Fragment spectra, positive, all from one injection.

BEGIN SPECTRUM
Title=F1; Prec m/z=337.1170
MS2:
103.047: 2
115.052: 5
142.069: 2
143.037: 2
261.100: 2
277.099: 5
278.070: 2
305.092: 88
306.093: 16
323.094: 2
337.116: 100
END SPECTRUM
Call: Reads as metal adduct ion. RT 24.0 min.

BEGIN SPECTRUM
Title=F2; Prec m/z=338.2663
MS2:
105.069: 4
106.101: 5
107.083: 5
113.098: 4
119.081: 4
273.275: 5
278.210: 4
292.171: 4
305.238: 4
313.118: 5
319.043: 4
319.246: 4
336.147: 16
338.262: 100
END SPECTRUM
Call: Ion formula C18H37NNaO3+; adduct and structure open. This ion alone may not settle the call. RT 23.4 min.

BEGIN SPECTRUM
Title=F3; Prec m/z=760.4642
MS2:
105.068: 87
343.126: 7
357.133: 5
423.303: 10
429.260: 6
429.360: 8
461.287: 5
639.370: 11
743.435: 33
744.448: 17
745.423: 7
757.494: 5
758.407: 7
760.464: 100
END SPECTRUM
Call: Losses from the precursor: NH3 to 743.435. RT 24.2 min.

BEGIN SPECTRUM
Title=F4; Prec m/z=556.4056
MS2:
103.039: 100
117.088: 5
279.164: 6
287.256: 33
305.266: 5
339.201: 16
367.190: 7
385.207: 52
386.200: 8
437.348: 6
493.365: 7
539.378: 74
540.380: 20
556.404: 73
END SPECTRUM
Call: Losses from the precursor: NH3 to 539.378. Ranked ion formulas (unconfirmed): C26H59N3O7P+ (94% of fragment height). RT 25.2 min.

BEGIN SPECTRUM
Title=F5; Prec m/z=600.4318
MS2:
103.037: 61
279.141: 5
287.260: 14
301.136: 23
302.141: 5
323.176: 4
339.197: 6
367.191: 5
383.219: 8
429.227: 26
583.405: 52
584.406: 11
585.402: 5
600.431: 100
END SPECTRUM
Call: Losses from the precursor: NH3 to 583.405. Small ions: 103.037 C4H7O3+. RT 25.1 min.

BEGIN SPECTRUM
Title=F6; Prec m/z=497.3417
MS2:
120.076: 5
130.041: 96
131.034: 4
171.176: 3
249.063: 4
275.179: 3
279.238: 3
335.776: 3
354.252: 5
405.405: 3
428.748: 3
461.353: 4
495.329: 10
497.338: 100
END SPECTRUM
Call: Ranked ion formulas (unconfirmed): C27H49N2O4S+ (69% of fragment height). RT 24.1 min.

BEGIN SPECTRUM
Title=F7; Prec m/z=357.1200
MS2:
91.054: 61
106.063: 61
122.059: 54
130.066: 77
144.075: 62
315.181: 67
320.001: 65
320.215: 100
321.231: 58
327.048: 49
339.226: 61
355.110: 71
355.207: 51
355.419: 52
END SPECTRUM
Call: Ion formula probably C20H18N2NaO3+. This ion alone may not settle the call. Much of the strong signal is not assigned to this ion. RT 23.2 min.

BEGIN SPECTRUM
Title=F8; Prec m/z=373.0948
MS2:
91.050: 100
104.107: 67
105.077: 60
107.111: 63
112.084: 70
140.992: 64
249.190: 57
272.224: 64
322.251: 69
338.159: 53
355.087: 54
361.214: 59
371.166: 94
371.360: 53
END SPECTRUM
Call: Ion formula probably C20H18KN2O3+. This ion alone may not settle the call. Much of the strong signal is not assigned to this ion. RT 24.2 min.

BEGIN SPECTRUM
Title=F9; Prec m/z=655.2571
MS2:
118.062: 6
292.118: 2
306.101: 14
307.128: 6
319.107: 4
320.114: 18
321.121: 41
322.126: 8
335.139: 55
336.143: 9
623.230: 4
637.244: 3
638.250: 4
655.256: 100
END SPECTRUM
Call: Ranked ion formulas (unconfirmed): C29H44NaO15+ (100% of fragment height). The first would be C29H44O15 as [M+Na]+. If C29H44NaO15+: peaks explained: 637.244 C29H42NaO14+, 623.230 C28H40NaO14+. RT 22.9 min.

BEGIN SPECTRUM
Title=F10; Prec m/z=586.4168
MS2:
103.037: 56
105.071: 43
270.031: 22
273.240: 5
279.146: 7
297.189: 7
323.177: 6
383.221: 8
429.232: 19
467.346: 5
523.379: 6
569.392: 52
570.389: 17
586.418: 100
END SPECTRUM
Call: Losses from the precursor: NH3 to 569.392. Small ions: 103.037 C4H7O3+. Ranked ion formulas (unconfirmed): C32H57N3NaO5+ (94% of fragment height). RT 23.4 min.

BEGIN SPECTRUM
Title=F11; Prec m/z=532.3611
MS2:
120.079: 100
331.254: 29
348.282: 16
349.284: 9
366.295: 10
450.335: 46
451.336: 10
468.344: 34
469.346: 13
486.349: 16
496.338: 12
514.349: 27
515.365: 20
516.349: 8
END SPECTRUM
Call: Losses from the precursor: H2O to 514.349, 2 H2O to 496.338, CH2O2 to 486.349, CH2O2 + H2O to 468.344. Ranked ion formulas (unconfirmed): C26H50N3O8+ (87% of fragment height). The first would be C26H49N3O8 as [M+H]+. If C26H50N3O8+: assigned ions: 514.349 C26H48N3O7+, 496.338 C26H46N3O6+, 486.349 C25H48N3O6+, 468.344 C25H46N3O5+, 349.284 C21H37N2O2+, 348.282 C17H38N3O4+, 331.254 C17H35N2O4+, 120.079 C8H10N+. RT 24.6 min.

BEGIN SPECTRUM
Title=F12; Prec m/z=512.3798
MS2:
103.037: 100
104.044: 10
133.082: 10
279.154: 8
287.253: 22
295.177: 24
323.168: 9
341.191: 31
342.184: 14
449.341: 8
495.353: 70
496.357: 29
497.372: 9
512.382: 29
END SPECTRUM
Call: Losses from the precursor: NH3 to 495.353. Small ions: 103.037 C4H7O3+. RT 25.2 min.

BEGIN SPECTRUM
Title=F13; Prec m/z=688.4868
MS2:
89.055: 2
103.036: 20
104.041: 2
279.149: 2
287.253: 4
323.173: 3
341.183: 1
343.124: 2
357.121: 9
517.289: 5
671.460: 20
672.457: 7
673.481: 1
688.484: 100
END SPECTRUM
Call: Losses from the precursor: NH3 to 671.460. Ranked ion formulas (unconfirmed): C39H66N3O7+ (89% of fragment height). RT 24.9 min.

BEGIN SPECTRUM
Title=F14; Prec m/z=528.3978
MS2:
255.134: 15 (C12H19N2O4+)
262.165: 12 (C12H24NO5+)
272.160: 100 (C12H22N3O4+)
273.143: 56 (C12H21N2O5+)
290.172: 53
291.178: 23
384.308: 79 (C22H42NO4+)
401.336: 19
482.393: 13 (C27H52N3O4+)
483.387: 23
500.394: 40
510.383: 63 (C28H52N3O5+)
511.385: 33
512.379: 15
END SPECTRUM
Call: Ion C28H54N3O6+, likely [M+H]+ of C28H53N3O6; structure open. A better scan would help confirm this. RT 24.7 min.

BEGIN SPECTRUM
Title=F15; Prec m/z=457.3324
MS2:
105.074: 24
119.087: 26
121.098: 16
312.188: 18
340.190: 20
358.208: 14
375.304: 34 (C28H39+)
393.316: 85 (C28H41O+)
394.317: 30
399.203: 12
410.261: 21
411.322: 100 (C28H43O2+)
412.329: 30
455.315: 20
END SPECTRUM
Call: Ion formula probably C29H45O4+. RT 22.9 min.

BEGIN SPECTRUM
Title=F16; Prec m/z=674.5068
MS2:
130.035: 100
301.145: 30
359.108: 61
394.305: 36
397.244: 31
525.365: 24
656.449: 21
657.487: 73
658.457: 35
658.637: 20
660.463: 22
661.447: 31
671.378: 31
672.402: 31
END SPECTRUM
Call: No annotation. RT 25.1 min.

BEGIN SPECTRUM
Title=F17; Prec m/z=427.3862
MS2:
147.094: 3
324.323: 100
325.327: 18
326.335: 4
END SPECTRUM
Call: Ranked ion formulas (unconfirmed): C25H51N2O3+ (44% of fragment height). RT 24.7 min.

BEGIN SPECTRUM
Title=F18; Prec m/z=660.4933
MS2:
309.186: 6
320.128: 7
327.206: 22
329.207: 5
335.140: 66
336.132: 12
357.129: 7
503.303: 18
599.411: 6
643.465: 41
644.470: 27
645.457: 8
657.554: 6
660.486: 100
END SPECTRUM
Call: Ion formula probably C32H70NO12+. A better scan would help confirm this. RT 23.3 min.

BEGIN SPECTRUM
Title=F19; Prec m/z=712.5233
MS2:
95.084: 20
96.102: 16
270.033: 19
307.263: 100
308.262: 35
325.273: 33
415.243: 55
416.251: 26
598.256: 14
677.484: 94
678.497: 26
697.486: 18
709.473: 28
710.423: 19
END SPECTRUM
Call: Losses from the precursor: H2O + NH3 to 677.484. RT 23.7 min.

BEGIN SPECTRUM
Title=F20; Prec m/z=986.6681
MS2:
89.033: 29
134.097: 27
272.166: 25 (C17H22NO2+)
291.232: 54 (C19H31O2+)
292.231: 35
294.131: 41 (C15H20NO5+)
322.151: 35
343.140: 91
432.502: 25
515.352: 29
550.379: 36 (C28H57NO7P+)
582.401: 26 (C32H56NO8+)
689.374: 35
986.654: 100 (C53H97NO13P+ (precursor))
END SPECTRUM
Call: Ion formula probably C53H97NO13P+. RT 24.9 min.

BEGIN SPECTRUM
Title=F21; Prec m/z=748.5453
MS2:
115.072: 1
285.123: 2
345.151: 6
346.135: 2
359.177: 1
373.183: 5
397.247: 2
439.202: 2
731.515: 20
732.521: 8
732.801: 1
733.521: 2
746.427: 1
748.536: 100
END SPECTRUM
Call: Losses from the precursor: NH3 to 731.515. Ranked ion formulas (unconfirmed): C42H74N3O8+ (86% of fragment height). RT 23.1 min.

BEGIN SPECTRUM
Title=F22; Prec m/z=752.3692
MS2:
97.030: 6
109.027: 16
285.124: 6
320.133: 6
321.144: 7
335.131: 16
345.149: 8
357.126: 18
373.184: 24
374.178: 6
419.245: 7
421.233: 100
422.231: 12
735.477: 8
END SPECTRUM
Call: Ranked ion formulas (unconfirmed): C34H58NO17+ (88% of fragment height). RT 24.2 min.

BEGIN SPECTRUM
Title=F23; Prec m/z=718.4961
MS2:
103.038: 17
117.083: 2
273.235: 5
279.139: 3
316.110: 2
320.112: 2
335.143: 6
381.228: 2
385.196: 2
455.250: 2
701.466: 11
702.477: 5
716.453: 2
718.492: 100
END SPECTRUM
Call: Losses from the precursor: NH3 to 701.466. Small ions: 103.038 C4H7O3+. Ranked ion formulas (unconfirmed): C38H73NO9P+ (92% of fragment height). RT 23.2 min.

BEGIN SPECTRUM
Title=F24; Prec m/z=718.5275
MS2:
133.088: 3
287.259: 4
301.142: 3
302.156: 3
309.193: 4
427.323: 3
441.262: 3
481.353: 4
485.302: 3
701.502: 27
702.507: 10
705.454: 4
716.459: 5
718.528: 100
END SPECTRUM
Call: Losses from the precursor: NH3 to 701.502. Ranked ion formulas (unconfirmed): C42H72NO8+ (74% of fragment height); C34H78N3O8P2+ (78% of fragment height). RT 24.9 min.

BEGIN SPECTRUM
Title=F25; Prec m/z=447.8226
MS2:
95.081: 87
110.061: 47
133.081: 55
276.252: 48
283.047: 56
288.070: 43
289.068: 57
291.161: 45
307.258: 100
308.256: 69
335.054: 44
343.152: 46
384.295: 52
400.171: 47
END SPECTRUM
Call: Small ions: 110.061 C6H8NO+. RT 24.5 min.

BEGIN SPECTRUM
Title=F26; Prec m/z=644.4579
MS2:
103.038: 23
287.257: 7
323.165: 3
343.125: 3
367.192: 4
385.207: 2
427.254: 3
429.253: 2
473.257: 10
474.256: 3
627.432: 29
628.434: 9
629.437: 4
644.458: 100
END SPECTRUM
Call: Losses from the precursor: NH3 to 627.432. Small ions: 103.038 C4H7O3+. RT 25.0 min.

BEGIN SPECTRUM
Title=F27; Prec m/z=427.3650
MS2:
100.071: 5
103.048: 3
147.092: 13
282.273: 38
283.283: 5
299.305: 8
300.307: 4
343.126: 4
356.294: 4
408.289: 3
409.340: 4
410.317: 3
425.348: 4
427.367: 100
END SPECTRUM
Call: Ranked ion formulas (unconfirmed): C23H47N4O3+ (55% of fragment height). RT 24.3 min.

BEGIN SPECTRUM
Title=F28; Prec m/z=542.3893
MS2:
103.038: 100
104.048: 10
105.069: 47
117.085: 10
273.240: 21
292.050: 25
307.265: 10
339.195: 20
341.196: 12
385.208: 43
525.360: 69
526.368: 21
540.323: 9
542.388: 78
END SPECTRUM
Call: Losses from the precursor: NH3 to 525.360. Small ions: 103.038 C4H7O3+. Ranked ion formulas (unconfirmed): C32H52N3O4+ (80% of fragment height). RT 23.4 min.

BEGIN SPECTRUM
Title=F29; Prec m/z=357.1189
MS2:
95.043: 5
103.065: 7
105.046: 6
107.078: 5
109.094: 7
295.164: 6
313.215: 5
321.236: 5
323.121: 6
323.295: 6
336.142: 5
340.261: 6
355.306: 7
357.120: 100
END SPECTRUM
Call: Ion formula probably C20H18N2NaO3+. This ion alone may not settle the call. RT 24.2 min.

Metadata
Organism or sample type: Bacteria (unidentified marine isolate)
Instrument: micrOTOF-Q II
Study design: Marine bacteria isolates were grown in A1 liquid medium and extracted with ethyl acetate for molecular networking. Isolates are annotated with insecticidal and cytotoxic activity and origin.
Extract: ethyl acetate
Insecticidal activity class: C
Method: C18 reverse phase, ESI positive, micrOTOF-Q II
Material: bacterial culture extract
Medium: A1 liquid medium
Project: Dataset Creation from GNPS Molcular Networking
Tags: Marine, Bacteria
